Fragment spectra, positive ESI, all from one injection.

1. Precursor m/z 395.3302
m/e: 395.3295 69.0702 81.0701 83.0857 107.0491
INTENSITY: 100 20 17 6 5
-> Ion formula probably C28H43O+. (p = 0.60). Collision energy 28.
Candidates for C28H42O [M+H]+, with the chance of each: CC(C)C(C)C=CC(C)C1CCC2C3C=CC4=CC(=O)CCC4(C)C3CCC12C (0.13) | CC(C)C(C)C=CC(C)C1CCC2C3C(=O)C=C4C=CCCC4(C)C3CCC12C (in silico) (0.09) | none of these (0.78)

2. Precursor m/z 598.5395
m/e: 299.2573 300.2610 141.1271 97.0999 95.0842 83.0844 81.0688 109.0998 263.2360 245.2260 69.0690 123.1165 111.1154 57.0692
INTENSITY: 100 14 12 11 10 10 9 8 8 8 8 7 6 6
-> Likely formula C36H68O5 ([M+NH4]+, ion C36H72NO5+). (p = 0.87). Collision energy 28.

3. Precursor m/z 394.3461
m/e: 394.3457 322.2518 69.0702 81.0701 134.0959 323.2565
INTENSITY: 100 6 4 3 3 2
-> [M+H]+ of C28H43N, probably DODPA, CC(C)(C)CC(C)(C)c1ccc(Nc2ccc(C(C)(C)CC(C)(C)C)cc2)cc1. (p = 0.80). Collision energy 28.
Candidates for C28H43N [M+H]+, with the chance of each: DODPA, CC(C)(C)CC(C)(C)c1ccc(Nc2ccc(C(C)(C)CC(C)(C)C)cc2)cc1 (0.80) | CCC(C)CC(C)(C)c1ccc(Nc2ccc(C(C)(C)CC(C)(C)C)cc2)cc1 (0.04) | CCCCCC(C)(C)c1ccc(Nc2ccccc2C(C)(C)CCCCC)cc1 (0.03) | none of these (0.13)

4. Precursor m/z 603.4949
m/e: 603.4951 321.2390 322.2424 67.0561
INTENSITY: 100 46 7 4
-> Ion formula probably C36H68NaO5+. Collision energy 28.

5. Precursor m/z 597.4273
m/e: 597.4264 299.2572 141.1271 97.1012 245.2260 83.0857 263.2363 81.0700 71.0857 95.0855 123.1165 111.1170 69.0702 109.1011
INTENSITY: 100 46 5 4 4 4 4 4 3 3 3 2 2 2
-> By mass alone: 141.1271 C9H17O+, 97.1012 C7H13+, 83.0857 C6H11+, 81.0700 C6H9+, 71.0857 C5H11+. Candidate ion formulas, none certain: C34H62O6P+ (score 0.69, explains 100%). If right, neutral C34H61O6P, [M+H]+. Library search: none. Collision energy 28.

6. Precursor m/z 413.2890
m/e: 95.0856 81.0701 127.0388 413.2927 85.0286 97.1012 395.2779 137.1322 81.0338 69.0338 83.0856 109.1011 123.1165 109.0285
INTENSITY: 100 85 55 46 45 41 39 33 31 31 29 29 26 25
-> Mass differences fit H2O to 395.2779. Ion formula probably C23H41O6+. (p = 0.87). Collision energy 28.

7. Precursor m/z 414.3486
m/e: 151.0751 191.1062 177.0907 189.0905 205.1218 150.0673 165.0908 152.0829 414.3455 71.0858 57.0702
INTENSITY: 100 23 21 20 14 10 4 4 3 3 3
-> Candidate ion formulas, none certain: C24H49NO2P+ (score 0.10, explains 97%). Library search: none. Collision energy 28.

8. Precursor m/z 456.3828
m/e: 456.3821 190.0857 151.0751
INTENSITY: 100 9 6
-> Ion formula probably C30H50NO2+. Another ion of the same compound would help confirm this. (p = 0.83). Collision energy 28.
